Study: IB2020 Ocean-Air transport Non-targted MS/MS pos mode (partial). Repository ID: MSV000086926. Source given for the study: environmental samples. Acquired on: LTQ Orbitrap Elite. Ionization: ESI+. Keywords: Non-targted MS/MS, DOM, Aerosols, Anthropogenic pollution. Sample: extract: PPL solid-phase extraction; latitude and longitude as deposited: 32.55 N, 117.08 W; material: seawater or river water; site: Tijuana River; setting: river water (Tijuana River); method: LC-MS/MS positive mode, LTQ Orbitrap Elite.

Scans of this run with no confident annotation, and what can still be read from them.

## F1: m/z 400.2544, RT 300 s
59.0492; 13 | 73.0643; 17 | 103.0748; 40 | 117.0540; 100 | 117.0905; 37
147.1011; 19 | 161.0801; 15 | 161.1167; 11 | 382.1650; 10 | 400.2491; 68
Ranked ion formulas (unconfirmed): C17H38NO9+ (77% of fragment height). Under C17H38NO9+: fragments: 161.1167 C8H17O3+, 161.0801 C7H13O4+, 147.1011 C7H15O3+, 117.0905 C6H13O2+, 117.0540 C5H9O3+, 103.0748 C5H11O2+, 73.0643 C4H9O+, 59.0492 C3H7O+.

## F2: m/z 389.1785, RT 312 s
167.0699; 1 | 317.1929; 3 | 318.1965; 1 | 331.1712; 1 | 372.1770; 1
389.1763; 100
Ion formula probably C16H30NaO9+.
Peaks: 167.0699 = C9H11O3+; 317.1929 = C14H30NaO6+ (loss of C2O3); 331.1712 = C14H28NaO7+ (loss of C2H2O2); 389.1763 = C16H30NaO9+ precursor

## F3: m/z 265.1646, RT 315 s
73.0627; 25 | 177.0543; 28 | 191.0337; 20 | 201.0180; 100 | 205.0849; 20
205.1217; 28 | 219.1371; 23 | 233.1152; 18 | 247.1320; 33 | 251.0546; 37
Ion formula C12H25O6+; adduct and structure open. This scan alone may not settle the call.

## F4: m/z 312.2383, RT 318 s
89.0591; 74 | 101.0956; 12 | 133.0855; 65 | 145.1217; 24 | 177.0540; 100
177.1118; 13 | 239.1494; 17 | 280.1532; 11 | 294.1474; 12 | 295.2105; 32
Ion C14H34NO6+, likely [M+NH4]+ of C14H30O6; structure open.
Peaks: 89.0591 = C4H9O2+; 101.0956 = C6H13O+; 133.0855 = C6H13O3+ (loss of C8H21NO3); 145.1217 = C8H17O2+ (loss of C6H17NO4); 295.2105 = C14H31O6+ (loss of NH3)
Structure candidates for C14H30O6 [M+NH4]+, most likely first: 2-[2-[2-[2-(2-butoxyethoxy)ethoxy]ethoxy]ethoxy]ethanol, CCCCOCCOCCOCCOCCOCCO (0.38); CC(C)COCCOCCOCCOCCOCCO (0.04); not listed (0.58)

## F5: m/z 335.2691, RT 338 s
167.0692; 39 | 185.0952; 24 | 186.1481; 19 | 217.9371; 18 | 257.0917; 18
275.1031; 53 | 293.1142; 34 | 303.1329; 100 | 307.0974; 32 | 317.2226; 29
Ion formula C20H35N2O2+; adduct and structure open. This scan alone may not settle the call.

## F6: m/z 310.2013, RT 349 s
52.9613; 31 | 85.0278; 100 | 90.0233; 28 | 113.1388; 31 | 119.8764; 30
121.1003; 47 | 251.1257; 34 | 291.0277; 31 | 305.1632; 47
Ion formula probably C17H28NO4+.

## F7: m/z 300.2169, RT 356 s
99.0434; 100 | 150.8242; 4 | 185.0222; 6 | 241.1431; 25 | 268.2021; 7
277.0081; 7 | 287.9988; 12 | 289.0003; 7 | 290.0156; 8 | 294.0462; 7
Ion formula C16H30NO4+; adduct and structure open. Likely class: Fatty Acyls. This scan alone may not settle the call.
Peaks: 99.0434 = C5H7O2+; 241.1431 = C13H21O4+ (loss of C3H9N)

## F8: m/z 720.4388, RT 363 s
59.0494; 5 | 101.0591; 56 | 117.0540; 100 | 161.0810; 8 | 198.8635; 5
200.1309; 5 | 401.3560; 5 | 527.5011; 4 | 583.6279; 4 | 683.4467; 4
By mass alone: 161.0810 C8H9N4+, 117.0540 C5H9O3+, 101.0591 C5H9O2+.

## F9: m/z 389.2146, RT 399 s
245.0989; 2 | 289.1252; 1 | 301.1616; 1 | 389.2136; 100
Ion formula probably C17H34NaO8+.
Peaks: 245.0989 = C9H18NaO6+ (loss of C8H16O2); 289.1252 = C11H22NaO7+ (loss of C6H12O); 301.1616 = C13H26NaO6+ (loss of C4H8O2); 389.2136 = C17H34NaO8+ precursor

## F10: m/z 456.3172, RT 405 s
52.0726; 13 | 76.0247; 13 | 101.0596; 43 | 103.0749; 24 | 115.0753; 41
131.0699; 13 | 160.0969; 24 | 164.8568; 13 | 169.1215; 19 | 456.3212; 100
Ion formula C21H46NO9+; adduct and structure open. This scan alone may not settle the call.
Peaks: 101.0596 = C5H9O2+; 103.0749 = C5H11O2+; 115.0753 = C6H11O2+; 131.0699 = C6H11O3+; 160.0969 = C7H14NO3+; 169.1215 = C10H17O2+

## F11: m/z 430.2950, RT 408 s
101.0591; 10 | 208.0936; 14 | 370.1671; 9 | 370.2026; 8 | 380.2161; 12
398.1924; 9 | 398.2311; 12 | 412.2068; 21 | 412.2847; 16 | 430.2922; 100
Ion formula C26H40NO4+; adduct and structure open. This scan alone may not settle the call.

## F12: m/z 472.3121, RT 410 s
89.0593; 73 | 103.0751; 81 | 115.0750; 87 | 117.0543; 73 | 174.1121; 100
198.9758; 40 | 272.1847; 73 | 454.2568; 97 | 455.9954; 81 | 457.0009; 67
Ion formula C21H46NO10+; adduct and structure open. This scan alone may not settle the call.

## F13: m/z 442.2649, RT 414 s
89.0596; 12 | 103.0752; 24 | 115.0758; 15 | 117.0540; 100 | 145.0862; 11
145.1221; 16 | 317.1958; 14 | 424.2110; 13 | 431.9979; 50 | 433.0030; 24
By mass alone: 145.1221 C8H17O2+, 117.0540 C5H9O3+, 103.0752 C5H11O2+, 89.0596 C4H9O2+.

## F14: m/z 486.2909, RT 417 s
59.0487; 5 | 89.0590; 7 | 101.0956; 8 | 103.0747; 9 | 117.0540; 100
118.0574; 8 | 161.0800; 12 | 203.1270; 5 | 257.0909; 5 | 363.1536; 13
Ion formula probably C21H44NO11+. The call may need more than this one scan.
Peaks: 59.0487 = C3H7O+; 89.0590 = C4H9O2+; 101.0956 = C6H13O+; 103.0747 = C5H11O2+; 117.0540 = C5H9O3+; 161.0800 = C7H13O4+; 203.1270 = C10H19O4+
Structure candidates for C21H40O11 [M+NH4]+, most likely first: COC(=O)COCCOCCOCCOCCOCCOCCOCC(=O)OC(C)(C)C (0.26); CC(C)(C)OC(=O)COCCOCCOCCOCCOCCOCCOCCC(=O)O (0.06); not listed (0.68)

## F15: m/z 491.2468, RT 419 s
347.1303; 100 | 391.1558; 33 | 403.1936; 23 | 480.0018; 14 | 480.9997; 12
Ranked ion formulas (unconfirmed): C21H40NaO11+ (74% of fragment height). If right, neutral C21H40O11, [M+Na]+. Under C21H40NaO11+: assigned ions: 403.1936 C19H31O9+, 391.1558 C15H28NaO10+, 347.1303 C13H24NaO9+.

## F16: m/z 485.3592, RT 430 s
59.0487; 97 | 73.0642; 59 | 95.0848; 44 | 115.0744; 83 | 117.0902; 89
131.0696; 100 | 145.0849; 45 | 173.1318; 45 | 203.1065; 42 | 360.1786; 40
By mass alone: 173.1318 C13H17+, 145.0849 C7H13O3+, 131.0696 C6H11O3+, 117.0902 C6H13O2+, 115.0744 C6H11O2+, 95.0848 C7H11+, 73.0642 C4H9O+, 59.0487 C3H7O+. Ranked ion formulas (unconfirmed): C26H49N2O6+ (75% of fragment height).

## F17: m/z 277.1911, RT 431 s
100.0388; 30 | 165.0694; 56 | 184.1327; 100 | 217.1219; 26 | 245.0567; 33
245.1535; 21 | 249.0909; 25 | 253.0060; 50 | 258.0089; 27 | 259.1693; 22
Ion formula probably C16H25N2O2+.

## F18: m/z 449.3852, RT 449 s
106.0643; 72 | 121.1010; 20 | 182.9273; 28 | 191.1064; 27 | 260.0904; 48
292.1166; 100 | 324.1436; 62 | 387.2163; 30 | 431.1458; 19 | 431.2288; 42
Ion formula probably C26H49N4O2+. Another ion of the same compound would help confirm this.

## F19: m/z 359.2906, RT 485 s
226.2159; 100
Ion C19H39N2O4+, likely [M+H]+ of C19H38N2O4; structure open.
Peaks: 226.2159 = C14H28NO+ (loss of C5H11NO3)
Structure candidates for C19H38N2O4 [M+H]+, most likely first: CCCCCCCCCCCC(=O)NCCN(CCO)CCC(=O)O (0.19); CCCCCCCCCCCC(=O)NCCN(CCO)C(C)C(=O)O (0.06); not listed (0.75)

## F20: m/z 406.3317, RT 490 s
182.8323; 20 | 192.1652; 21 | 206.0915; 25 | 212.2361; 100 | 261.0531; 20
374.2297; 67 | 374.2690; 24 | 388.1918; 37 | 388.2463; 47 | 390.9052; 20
Ion C25H44NO3+, likely [M+H]+ of C25H43NO3; structure open.

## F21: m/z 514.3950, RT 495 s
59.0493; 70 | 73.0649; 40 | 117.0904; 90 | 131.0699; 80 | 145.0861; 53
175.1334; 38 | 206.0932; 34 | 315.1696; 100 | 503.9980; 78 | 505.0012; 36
Ion formula probably C25H56NO9+. This scan alone may not settle the call.

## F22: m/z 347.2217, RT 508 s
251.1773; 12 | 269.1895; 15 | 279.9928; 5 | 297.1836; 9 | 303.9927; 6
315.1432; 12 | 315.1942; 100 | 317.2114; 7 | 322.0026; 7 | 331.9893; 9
Ion C21H31O4+, likely [M+H]+ of C21H30O4; structure open. This scan alone may not settle the call.
Peaks: 251.1773 = C19H23+ (loss of C2H8O4); 269.1895 = C19H25O+ (loss of C2H6O3); 297.1836 = C20H25O2+ (loss of CH6O2); 315.1942 = C20H27O3+ (loss of CH4O)

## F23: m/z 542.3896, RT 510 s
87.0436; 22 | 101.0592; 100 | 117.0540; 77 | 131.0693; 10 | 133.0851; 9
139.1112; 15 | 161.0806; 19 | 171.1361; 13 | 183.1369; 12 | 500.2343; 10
Ion C26H56NO10+, likely [M+NH4]+ of C26H52O10; structure open. This scan alone may not settle the call.
Peaks: 87.0436 = C4H7O2+; 101.0592 = C5H9O2+; 117.0540 = C5H9O3+; 131.0693 = C6H11O3+; 133.0851 = C6H13O3+; 139.1112 = C9H15O+; 161.0806 = C7H13O4+; 183.1369 = C11H19O2+
Structure candidates for C26H52O10 [M+NH4]+, most likely first: CC(=O)OCC(C)OCC(C)OCC(C)OCC(C)OCC(C)OCC(C)OCC(C)OCC(C)O (in silico) (0.11); CC(=O)OCCCOCCCOCCCOCCCOCCCOCCCOCCCOCCCO (0.06); not listed (0.83)

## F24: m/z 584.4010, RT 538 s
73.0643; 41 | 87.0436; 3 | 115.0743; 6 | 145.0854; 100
Ranked ion formulas (unconfirmed): C28H58NO11+ (60% of fragment height). If right, neutral C28H54O11, [M+NH4]+. Under C28H58NO11+: assigned ions: 145.0854 C7H13O3+, 115.0743 C6H11O2+, 73.0643 C4H9O+.

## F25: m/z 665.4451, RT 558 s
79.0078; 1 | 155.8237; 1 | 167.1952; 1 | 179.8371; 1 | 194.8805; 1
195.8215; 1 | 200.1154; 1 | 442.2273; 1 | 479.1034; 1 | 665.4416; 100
Ion formula probably C32H66NaO12+. Another ion of the same compound would help confirm this.

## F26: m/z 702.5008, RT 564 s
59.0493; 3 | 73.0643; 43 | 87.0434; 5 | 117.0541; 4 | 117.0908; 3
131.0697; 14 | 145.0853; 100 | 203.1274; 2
Ion formula probably C34H72NO13+.
Peaks: 73.0643 = C4H9O+; 87.0434 = C4H7O2+; 117.0541 = C5H9O3+; 131.0697 = C6H11O3+; 145.0853 = C7H13O3+

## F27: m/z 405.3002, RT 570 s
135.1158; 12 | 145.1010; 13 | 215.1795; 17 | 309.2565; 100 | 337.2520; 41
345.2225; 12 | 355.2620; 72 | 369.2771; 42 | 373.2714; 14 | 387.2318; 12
[M+H]+ of C25H40O4; probably methyl (3alpha)-3-hydroxy-12-oxocholan-24-oate, COC(=O)CCC(C)C1CCC2C3CCC4CC(O)CCC4(C)C3CC(=O)C12C or a near isomer. Likely class: Steroids and steroid derivatives.
Peaks: 135.1158 = C10H15+; 145.1010 = C11H13+; 309.2565 = C23H33+ (loss of C2H8O4); 337.2520 = C24H33O+ (loss of CH8O3); 355.2620 = C24H35O2+ (loss of CH6O2); 369.2771 = C25H37O2+ (loss of 2 H2O); 373.2714 = C24H37O3+ (loss of CH4O)
Structure candidates for C25H40O4 [M+H]+, most likely first: methyl (3alpha)-3-hydroxy-12-oxocholan-24-oate, COC(=O)CCC(C)C1CCC2C3CCC4CC(O)CCC4(C)C3CC(=O)C12C (0.25); COC(=O)CCC(C)C1CCC2C3CCC4CCCCC4(C)C3C(O)C(=O)C12C (0.10); COC1CCC2(C)C(CCC3C2CC(=O)C2(C)C(C(C)CCC(=O)O)CCC32)C1 (0.08); not listed (0.57)

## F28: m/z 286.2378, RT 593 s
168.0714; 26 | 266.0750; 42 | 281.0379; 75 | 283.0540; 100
Ion formula C16H32NO3+; adduct and structure open. This scan alone may not settle the call.

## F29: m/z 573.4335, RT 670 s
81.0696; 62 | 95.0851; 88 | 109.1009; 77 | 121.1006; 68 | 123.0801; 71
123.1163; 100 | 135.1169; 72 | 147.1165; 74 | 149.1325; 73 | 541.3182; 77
Ion C30H62NaO8+, likely [M+Na]+ of C30H62O8; structure open. Another ion of the same compound would help confirm this.
Peaks: 81.0696 = C6H9+; 95.0851 = C7H11+; 109.1009 = C8H13+; 121.1006 = C9H13+; 123.0801 = C8H11O+; 123.1163 = C9H15+; 135.1169 = C10H15+; 147.1165 = C11H15+; 149.1325 = C11H17+

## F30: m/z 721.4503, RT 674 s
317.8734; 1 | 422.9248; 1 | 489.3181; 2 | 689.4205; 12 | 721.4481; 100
Ion C38H66NaO11+, likely [M+Na]+ of C38H66O11; structure open.
Peaks: 489.3181 = C29H45O6+; 689.4205 = C37H62NaO10+ (loss of CH4O); 721.4481 = C38H66NaO11+ precursor

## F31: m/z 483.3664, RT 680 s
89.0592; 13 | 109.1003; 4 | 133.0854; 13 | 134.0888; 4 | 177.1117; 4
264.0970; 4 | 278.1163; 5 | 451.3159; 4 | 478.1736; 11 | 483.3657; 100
By mass alone: 133.0854 C6H13O3+, 109.1003 C8H13+, 89.0592 C4H9O2+. Often a marker: 133.0854 (polyethylene glycol unit), 89.0592 (polyethylene glycol unit); isomers are possible.

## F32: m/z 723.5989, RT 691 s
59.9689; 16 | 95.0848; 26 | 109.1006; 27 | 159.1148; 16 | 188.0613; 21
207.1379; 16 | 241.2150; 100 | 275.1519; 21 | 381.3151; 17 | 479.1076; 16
By mass alone: 109.1006 C8H13+, 95.0848 C7H11+.

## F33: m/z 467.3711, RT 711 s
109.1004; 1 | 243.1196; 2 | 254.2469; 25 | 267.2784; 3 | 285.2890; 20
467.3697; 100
No confident match or formula.

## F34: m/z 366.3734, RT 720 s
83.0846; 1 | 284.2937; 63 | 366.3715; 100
Ion C24H48NO+, likely [M+H]+ of C24H47NO; structure open.
Peaks: 284.2937 = C18H38NO+ (loss of C6H10); 366.3715 = C24H48NO+ precursor
Structure candidates for C24H47NO [M+H]+, most likely first: N-cyclohexyloctadecanamide, CCCCCCCCCCCCCCCCCC(=O)NC1CCCCC1 (0.46); not listed (0.54)
